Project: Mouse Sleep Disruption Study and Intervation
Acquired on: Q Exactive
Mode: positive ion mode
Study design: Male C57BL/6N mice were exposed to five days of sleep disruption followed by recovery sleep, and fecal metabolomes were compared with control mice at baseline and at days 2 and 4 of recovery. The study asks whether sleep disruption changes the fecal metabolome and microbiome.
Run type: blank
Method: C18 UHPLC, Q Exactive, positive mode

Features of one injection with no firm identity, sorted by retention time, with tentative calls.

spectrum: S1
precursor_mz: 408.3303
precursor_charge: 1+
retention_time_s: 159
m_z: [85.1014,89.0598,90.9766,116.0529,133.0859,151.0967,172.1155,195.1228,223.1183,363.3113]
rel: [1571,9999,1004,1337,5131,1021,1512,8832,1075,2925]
ann: ["C6H13+",null,null,null,null,"C6H15O4+",null,"C8H19O5+","C9H19O6+","C20H43O5+"]
Assignment: [M+NH4]+ of C21H42O6; a weak lead is 2-[2-[2-(2-dodecoxyethoxy)ethoxy]ethoxy]ethyl formate, CCCCCCCCCCCCOCCOCCOCCOCCOC=O or something close to it. Confidence 0.64.
Chance of each structure for C21H42O6 [M+NH4]+: 2-[2-[2-(2-dodecoxyethoxy)ethoxy]ethoxy]ethyl formate, CCCCCCCCCCCCOCCOCCOCCOCCOC=O, p=0.64; something else, p=0.36

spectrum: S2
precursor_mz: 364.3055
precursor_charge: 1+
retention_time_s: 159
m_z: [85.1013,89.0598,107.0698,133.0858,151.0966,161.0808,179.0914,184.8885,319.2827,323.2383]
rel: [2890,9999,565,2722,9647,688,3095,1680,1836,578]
ann: ["C6H13+",null,"C4H11O3+",null,"C6H15O4+","C7H13O4+","C7H15O5+",null,"C18H39O4+",null]
Assignment: [M+NH4]+ of C19H38O5; a weak lead is 2-[2-(2-dodecoxyethoxy)ethoxy]ethyl formate, CCCCCCCCCCCCOCCOCCOCCOC=O or something close to it. Confidence 0.60.
Chance of each structure for C19H38O5 [M+NH4]+: 2-[2-(2-dodecoxyethoxy)ethoxy]ethyl formate, CCCCCCCCCCCCOCCOCCOCCOC=O, p=0.60; something else, p=0.40

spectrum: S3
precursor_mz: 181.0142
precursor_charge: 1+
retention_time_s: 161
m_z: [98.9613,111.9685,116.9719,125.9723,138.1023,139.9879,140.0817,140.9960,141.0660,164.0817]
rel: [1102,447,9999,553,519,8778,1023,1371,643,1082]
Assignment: Reads as inorganic or metal-containing ion. Confidence 0.80.

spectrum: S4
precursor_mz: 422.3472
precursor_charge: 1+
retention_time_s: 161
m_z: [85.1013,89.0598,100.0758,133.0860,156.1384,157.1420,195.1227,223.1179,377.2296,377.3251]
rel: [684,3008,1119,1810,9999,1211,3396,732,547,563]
ann: ["C6H13+",null,null,null,"C9H18NO+",null,"C8H19O5+","C9H19O6+",null,"C21H45O5+"]
Assignment: Tentative composition C22H48NO6+. Likely class: Carboxylic acids and derivatives. Confidence 0.86.

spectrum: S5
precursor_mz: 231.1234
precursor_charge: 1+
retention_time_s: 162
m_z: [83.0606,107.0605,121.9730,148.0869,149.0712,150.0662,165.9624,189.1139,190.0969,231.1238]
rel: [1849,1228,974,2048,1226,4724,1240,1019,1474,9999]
ann: ["C4H7N2+","C6H7N2+",null,"C8H10N3+","C8H9N2O+","C7H8N3O+",null,"C10H13N4+","C10H12N3O+","C12H15N4O+ precursor"]
Assignment: Ion formula C12H15N4O+; adduct and structure open. This scan alone may not settle the call. Confidence 0.94.

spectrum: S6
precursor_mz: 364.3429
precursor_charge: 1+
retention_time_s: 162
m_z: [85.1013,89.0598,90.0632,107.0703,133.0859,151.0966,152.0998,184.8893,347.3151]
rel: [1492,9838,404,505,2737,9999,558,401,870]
ann: ["C6H13+",null,null,"C4H11O3+",null,"C6H15O4+",null,null,"C20H43O4+"]
Assignment: [M+NH4]+ of C20H42O4; a weak lead is 2-[2-(2-tetradecoxyethoxy)ethoxy]ethanol, CCCCCCCCCCCCCCOCCOCCOCCO or something close to it. Likely class: Organooxygen compounds. Confidence 0.61.
Chance of each structure for C20H42O4 [M+NH4]+: 2-[2-(2-tetradecoxyethoxy)ethoxy]ethanol, CCCCCCCCCCCCCCOCCOCCOCCO, p=0.61; something else, p=0.39

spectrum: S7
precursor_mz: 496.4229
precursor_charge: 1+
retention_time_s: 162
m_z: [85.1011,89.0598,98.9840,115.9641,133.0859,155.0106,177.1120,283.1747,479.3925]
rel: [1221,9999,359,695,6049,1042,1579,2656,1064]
ann: ["C6H13+",null,null,null,null,null,null,"C12H27O7+","C26H55O7+"]
Assignment: Ion C26H58NO7+, likely [M+NH4]+ of C26H54O7; structure open. Confidence 0.89.
Chance of each structure for C26H54O7 [M+NH4]+: 3,6,9,12,15,18-Hexaoxadotriacontan-1-ol, CCCCCCCCCCCCCCOCCOCCOCCOCCOCCOCCO, p=0.30; CCCCCCCCCCCCC(C)OCCOCCOCCOCCOCCOCCO (in silico), p=0.07; something else, p=0.63

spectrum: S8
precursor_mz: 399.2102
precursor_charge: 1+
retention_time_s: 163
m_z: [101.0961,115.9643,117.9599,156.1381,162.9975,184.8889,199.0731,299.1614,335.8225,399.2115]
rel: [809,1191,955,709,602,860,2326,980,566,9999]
ann: ["C6H13O+",null,null,"C9H18NO+","C3H3N2O6+",null,null,"C14H23N2O5+",null,"C17H32N2NaO7+ precursor"]
Assignment: Ion C17H32N2NaO7+, likely [M+Na]+ of C17H32N2O7; structure open. Another ion of the same compound would help confirm this. Confidence 0.76.

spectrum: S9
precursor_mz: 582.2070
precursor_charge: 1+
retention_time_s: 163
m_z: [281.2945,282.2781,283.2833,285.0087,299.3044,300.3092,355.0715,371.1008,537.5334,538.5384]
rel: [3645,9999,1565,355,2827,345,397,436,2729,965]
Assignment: Reads as siloxane background ion. This scan alone may not settle the call. Confidence 0.93.

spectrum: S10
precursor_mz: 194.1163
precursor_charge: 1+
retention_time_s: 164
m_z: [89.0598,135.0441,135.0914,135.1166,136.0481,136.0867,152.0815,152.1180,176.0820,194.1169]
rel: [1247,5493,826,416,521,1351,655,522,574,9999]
ann: [null,"C8H7O2+",null,"C10H15+",null,null,null,null,"C11H12O2+•","C11H16NO2+ precursor"]
Assignment: Tentative composition C11H16NO2+. This scan alone may not settle the call. Confidence 0.90.

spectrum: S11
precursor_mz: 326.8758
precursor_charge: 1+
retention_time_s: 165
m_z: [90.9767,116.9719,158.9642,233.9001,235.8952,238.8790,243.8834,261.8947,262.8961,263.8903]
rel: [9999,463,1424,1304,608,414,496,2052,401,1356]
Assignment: Reads as inorganic or metal-containing ion. Confidence 0.80.

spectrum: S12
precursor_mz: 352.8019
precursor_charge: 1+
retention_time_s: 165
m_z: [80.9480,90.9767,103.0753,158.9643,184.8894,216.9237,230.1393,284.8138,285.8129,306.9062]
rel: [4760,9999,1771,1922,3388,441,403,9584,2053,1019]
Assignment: Reads as inorganic or metal-containing ion. Confidence 0.80.

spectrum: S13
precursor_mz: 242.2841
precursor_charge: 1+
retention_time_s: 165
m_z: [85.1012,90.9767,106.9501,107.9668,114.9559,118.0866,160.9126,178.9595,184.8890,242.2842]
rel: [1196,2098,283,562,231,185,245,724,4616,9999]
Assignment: Ion formula C16H36N+; adduct and structure open.

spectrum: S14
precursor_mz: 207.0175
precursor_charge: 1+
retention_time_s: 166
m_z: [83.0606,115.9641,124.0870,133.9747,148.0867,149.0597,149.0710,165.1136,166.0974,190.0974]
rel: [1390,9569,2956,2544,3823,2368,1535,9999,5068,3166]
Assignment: Formula: undetermined. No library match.

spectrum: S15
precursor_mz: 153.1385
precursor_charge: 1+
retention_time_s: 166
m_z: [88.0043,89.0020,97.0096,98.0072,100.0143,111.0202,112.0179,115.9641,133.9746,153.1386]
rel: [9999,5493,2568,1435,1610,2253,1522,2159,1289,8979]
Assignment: Tentative composition C9H17N2+. Another ion of the same compound would help confirm this. Much of the strong signal is not assigned to this ion.

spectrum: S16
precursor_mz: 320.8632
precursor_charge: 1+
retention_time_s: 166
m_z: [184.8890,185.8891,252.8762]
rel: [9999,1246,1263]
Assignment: Reads as inorganic or metal-containing ion. Confidence 0.80.

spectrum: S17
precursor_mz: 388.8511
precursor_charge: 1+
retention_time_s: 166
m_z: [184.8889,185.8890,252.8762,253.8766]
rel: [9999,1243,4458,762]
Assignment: Reads as inorganic or metal-containing ion. Confidence 0.80.

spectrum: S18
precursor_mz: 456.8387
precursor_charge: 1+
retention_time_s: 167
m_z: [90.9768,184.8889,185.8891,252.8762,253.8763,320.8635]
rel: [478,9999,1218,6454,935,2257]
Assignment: Reads as inorganic or metal-containing ion. Confidence 0.80.

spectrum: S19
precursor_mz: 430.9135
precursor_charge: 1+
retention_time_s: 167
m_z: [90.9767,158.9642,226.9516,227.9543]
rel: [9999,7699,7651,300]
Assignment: Probably not a sample metabolite as such: salt cluster ion, C6H6O12Na7+. Confidence 0.84.

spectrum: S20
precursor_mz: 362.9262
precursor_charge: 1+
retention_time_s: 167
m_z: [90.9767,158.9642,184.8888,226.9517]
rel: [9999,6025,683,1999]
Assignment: Reads as inorganic or metal-containing ion. Confidence 0.80.

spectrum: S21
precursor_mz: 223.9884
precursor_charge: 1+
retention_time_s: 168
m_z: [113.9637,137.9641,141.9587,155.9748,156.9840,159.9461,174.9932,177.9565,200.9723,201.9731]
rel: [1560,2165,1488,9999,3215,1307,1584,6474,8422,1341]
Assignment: Reads as inorganic or metal-containing ion. Confidence 0.80.

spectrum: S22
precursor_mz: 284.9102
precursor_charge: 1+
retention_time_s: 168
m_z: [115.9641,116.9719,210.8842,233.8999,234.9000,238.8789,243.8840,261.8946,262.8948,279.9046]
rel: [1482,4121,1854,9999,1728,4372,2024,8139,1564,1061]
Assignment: Reads as inorganic or metal-containing ion. Confidence 0.80.

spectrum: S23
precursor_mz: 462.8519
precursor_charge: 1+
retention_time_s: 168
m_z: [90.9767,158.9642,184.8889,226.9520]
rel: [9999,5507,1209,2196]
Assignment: Probably not a sample metabolite as such: salt cluster ion, C4H8O10Cl2Na6K+. Confidence 0.87.

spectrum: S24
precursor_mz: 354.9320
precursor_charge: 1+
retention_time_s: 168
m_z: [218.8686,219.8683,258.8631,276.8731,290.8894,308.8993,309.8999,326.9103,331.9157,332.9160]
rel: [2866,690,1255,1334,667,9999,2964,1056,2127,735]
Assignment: Reads as inorganic or metal-containing ion. Confidence 0.80.

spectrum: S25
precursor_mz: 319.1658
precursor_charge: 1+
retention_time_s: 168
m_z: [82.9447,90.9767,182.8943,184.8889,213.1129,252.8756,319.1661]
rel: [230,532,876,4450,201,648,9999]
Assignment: Tentative composition C17H23N2O4+. This scan alone may not settle the call.

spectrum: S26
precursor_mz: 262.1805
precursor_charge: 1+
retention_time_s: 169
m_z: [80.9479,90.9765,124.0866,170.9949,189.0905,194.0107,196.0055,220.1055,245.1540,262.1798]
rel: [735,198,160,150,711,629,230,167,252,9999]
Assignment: Ion formula C16H24NO2+; adduct and structure open. This scan alone may not settle the call.

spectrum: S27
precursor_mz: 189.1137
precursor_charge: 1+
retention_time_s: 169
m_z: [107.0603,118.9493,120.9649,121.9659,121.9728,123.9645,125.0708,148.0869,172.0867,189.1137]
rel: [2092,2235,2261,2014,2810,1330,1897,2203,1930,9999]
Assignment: Ion formula C10H13N4+; adduct and structure open. This scan alone may not settle the call.

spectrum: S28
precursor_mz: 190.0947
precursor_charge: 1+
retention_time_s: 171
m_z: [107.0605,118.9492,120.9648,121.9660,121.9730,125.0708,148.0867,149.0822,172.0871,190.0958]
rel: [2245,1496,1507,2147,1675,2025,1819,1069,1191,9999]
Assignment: Formula: undetermined. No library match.

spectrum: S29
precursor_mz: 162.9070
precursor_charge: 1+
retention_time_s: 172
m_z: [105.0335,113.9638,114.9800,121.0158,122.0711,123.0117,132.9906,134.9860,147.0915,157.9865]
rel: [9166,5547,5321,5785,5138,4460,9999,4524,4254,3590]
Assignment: Formula: undetermined. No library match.

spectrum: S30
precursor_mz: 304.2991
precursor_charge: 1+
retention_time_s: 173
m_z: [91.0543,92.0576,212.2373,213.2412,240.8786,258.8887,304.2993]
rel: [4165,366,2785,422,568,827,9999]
ann: ["C7H7+",null,"C14H30N+",null,null,null,"C21H38N+ precursor"]
Assignment: Benzododecinium, CCCCCCCCCCCC[N+](C)(C)Cc1ccccc1 or a close isomer (C21H38N, [M]+). Likely class: Benzene and substituted derivatives. This scan alone may not settle the call. Confidence 0.90.
Chance of each structure for C21H38N [M]+: Benzododecinium, CCCCCCCCCCCC[N+](C)(C)Cc1ccccc1, p=0.90; something else, p=0.10

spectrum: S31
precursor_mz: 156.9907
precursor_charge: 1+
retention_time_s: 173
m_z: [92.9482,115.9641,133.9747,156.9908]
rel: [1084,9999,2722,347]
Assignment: Reads as inorganic or metal-containing ion. This scan alone may not settle the call. Confidence 0.78.

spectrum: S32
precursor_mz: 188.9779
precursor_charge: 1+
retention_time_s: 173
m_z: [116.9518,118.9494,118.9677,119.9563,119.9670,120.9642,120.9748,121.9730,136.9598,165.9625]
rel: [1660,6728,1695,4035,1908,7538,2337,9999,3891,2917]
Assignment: Reads as inorganic or metal-containing ion. Confidence 0.80.

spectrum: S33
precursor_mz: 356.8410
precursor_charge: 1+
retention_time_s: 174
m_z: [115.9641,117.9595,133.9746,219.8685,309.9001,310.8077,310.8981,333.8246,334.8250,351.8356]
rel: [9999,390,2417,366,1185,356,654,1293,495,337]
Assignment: Reads as inorganic or metal-containing ion. Confidence 0.80.

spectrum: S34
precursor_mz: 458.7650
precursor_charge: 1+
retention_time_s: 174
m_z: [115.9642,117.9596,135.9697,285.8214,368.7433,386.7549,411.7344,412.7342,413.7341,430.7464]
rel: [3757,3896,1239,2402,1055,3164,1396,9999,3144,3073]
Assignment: Reads as inorganic or metal-containing ion. Confidence 0.80.
